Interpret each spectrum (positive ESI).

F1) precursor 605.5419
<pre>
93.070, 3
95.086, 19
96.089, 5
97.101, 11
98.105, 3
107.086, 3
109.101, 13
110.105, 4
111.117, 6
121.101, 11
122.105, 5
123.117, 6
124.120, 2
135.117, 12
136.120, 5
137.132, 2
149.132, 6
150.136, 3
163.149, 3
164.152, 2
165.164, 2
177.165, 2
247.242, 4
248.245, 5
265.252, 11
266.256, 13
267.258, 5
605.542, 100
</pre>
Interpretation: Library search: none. No formula scored well. Low-mass fragments fit 165.164 C12H21+, 163.149 C12H19+, 149.132 C11H17+, 137.132 C10H17+, 135.117 C10H15+, 123.117 C9H15+, 121.101 C9H13+, 111.117 C8H15+, 109.101 C8H13+, 107.086 C8H11+, 97.101 C7H13+, 95.086 C7H11+, 93.070 C7H9+. Retention 2736 s.

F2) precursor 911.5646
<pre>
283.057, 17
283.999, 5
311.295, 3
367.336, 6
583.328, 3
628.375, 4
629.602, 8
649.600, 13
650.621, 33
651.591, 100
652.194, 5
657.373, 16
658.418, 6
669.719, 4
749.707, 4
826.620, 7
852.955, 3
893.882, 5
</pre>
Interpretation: A weak lead: PI 40:6, C49H83O13P, [M+H]+. A better scan would help confirm this. (p = 0.66). Retention 2744 s.
Fragment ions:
  283.057: C9H16O8P+
  367.336: C27H43+
  651.591: C41H79O5+
  657.373: C34H58O10P+

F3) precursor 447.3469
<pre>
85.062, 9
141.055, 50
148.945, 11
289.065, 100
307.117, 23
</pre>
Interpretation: Ion formula probably C28H47O4+. Some main peaks are unassigned, so the spectrum may be mixed. Retention 2747 s.

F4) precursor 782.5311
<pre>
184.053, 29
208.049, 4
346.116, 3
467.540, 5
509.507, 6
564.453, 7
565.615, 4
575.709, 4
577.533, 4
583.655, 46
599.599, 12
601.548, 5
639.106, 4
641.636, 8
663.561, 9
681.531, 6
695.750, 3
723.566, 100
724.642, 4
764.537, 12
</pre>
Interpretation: Ion formula probably C43H77NO9P+. A better scan would help confirm this. Retention 2752 s.

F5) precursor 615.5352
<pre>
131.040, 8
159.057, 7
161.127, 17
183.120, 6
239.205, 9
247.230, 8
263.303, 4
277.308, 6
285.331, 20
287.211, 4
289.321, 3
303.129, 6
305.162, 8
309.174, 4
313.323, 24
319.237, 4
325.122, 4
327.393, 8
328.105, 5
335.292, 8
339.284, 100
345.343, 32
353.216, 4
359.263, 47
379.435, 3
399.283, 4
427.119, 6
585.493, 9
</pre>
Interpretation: Ion formula probably C40H71O4+. Some main peaks are unassigned, so the spectrum may be mixed. Retention 2757 s.

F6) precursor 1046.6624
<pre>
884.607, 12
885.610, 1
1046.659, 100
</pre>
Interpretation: Tentatively iGb3Cer d18:1/16:0, CCCCCCCCCCCCCC=CC(O)C(COC1OC(CO)C(OC2OC(CO)C(O)C(OC3OC(CO)C(O)C(O)C3O)C2O)C(O)C1O)NC(=O)CCCCCCCCCCCCCCC or a related isomer (C52H97NO18, [M+Na]+). (p = 0.51). Retention 2761 s.
Ranked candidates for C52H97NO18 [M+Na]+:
  11% CCCCCCCCCCCCCC=CC(O)C(COC1OC(CO)C(OC2OC(CO)C(OC3OC(CO)C(O)C(O)C3O)C(O)C2O)C(O)C1O)NC(=O)CCCCCCCCCCCCCCC
  7% iGb3Cer d18:1/16:0, CCCCCCCCCCCCCC=CC(O)C(COC1OC(CO)C(OC2OC(CO)C(O)C(OC3OC(CO)C(O)C(O)C3O)C2O)C(O)C1O)NC(=O)CCCCCCCCCCCCCCC
  82% not listed
Fragment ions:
  884.607: C46H87NNaO13+ (C6H10O5 lost)
  1046.659: C52H97NNaO18+ (precursor)

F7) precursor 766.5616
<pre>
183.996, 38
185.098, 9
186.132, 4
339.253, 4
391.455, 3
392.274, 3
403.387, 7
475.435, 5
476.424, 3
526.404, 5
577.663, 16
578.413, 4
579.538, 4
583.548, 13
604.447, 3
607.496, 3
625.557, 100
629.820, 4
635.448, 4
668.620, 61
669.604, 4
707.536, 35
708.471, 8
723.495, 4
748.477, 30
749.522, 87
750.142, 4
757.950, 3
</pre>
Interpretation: Ion formula probably C40H81NO10P+. A better scan would help confirm this. Retention 2764 s.

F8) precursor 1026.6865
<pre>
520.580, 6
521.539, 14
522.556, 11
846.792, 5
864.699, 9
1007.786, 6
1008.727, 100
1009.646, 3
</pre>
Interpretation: Ion formula probably C52H98NO18+. The selected precursor is its M+2 isotope peak. Retention 2766 s.

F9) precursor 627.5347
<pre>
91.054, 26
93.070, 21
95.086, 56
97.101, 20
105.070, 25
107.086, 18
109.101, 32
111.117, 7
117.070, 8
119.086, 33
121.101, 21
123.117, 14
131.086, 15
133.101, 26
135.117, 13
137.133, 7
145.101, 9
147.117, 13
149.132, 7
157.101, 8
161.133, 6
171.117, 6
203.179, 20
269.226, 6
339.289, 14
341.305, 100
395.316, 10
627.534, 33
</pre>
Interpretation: Ion formula probably C41H71O4+. Retention 2769 s.
Fragment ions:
  91.054: C7H7+
  93.070: C7H9+
  95.086: C7H11+
  97.101: C7H13+
  105.070: C8H9+
  107.086: C8H11+
  109.101: C8H13+
  111.117: C8H15+
  117.070: C9H9+
  119.086: C9H11+
  121.101: C9H13+
  123.117: C9H15+
  131.086: C10H11+
  133.101: C10H13+
  135.117: C10H15+
  137.133: C10H17+
  145.101: C11H13+
  147.117: C11H15+
  149.132: C11H17+
  157.101: C12H13+
  161.133: C12H17+
  171.117: C13H15+
  203.179: C15H23+
  269.226: C20H29+
  339.289: C21H39O3+
  341.305: C21H41O3+
  395.316: C24H43O4+
  627.534: C41H71O4+ (precursor)

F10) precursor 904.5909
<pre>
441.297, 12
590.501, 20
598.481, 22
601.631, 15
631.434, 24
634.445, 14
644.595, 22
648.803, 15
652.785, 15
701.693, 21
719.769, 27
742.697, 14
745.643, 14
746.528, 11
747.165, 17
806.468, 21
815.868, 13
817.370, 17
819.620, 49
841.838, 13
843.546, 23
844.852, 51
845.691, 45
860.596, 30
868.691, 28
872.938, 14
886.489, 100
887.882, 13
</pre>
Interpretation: Ion formula probably C47H87NO13P+. Retention 2772 s.

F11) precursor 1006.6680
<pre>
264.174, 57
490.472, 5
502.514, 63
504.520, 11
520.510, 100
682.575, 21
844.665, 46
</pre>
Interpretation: Ion formula probably C52H96NO17+. Retention 2773 s.

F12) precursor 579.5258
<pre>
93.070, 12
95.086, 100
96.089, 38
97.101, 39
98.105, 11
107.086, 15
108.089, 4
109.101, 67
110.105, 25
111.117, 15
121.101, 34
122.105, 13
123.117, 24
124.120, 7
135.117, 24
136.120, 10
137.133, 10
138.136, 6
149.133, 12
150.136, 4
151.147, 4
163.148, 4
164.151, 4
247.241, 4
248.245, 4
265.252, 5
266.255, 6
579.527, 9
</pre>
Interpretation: Ion formula probably C37H69O4+. Retention 2775 s.

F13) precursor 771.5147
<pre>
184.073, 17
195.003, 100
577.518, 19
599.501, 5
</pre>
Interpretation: Ion formula probably C40H77NaO10P+. Retention 2776 s.
Fragment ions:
  184.073: C9H12O4+•
  195.003: C3H9NaO6P+

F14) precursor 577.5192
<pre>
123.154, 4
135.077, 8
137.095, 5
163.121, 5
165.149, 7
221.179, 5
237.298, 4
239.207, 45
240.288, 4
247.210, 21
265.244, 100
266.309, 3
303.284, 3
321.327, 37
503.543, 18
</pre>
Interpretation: Composition C37H69O4+; not identified further. A better scan would help confirm this. Retention 2779 s.

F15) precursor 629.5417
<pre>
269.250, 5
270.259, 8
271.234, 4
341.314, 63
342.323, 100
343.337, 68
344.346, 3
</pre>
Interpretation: Ion formula probably C41H71O4+. The selected precursor is its M+2 isotope peak. Retention 2780 s.

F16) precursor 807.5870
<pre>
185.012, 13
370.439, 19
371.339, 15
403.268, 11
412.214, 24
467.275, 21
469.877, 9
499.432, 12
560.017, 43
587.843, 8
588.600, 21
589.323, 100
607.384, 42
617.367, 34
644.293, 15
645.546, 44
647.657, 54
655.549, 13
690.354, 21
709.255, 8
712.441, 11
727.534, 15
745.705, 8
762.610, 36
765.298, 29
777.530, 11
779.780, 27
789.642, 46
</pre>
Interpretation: Ion formula probably C42H84N2O10P+. A better scan would help confirm this. Retention 2785 s.

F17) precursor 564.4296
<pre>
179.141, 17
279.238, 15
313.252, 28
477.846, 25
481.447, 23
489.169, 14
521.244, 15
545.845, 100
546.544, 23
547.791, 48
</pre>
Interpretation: Composition C30H62NO6S+; not identified further. A better scan would help confirm this. Retention 2787 s.

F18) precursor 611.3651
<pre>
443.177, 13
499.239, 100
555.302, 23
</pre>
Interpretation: Ion formula probably C40H52O3P+. Likely class: Benzene and substituted derivatives. (p = 0.66). Retention 2789 s.
Ranked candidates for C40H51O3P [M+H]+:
  10% CC(C)(C)c1ccc(OP(Oc2ccc(-c3ccccc3)cc2)Oc2ccc(C(C)(C)C)cc2C(C)(C)C)c(C(C)(C)C)c1 (in silico)
  90% not listed
Fragment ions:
  443.177: C28H28O3P+ (C12H24 lost)
  499.239: C32H36O3P+ (C8H16 lost)
  555.302: C36H44O3P+ (C4H8 lost)

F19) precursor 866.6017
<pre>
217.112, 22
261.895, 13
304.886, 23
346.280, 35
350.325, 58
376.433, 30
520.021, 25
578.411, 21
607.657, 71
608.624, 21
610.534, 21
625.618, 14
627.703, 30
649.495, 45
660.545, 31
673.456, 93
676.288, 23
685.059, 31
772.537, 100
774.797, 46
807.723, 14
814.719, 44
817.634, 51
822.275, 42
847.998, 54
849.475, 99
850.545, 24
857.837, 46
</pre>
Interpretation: Ion formula probably C47H85N3O9P+. This ion alone may not settle the call. Some main peaks are unassigned, so the spectrum may be mixed. Retention 2790 s.

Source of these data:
Species: Homo sapiens
MS platform: LTQ Orbitrap Velos
Method: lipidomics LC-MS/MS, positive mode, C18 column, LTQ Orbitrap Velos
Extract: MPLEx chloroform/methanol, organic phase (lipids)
Treatment: pandemic H1N1 influenza virus (Cal04)
Time: 48 h
Material: cultured lung cells, lipid extract
Strain: Calu-3
Project: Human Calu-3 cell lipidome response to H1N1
Tags: omics, lipidomics, H7N9
MassIVE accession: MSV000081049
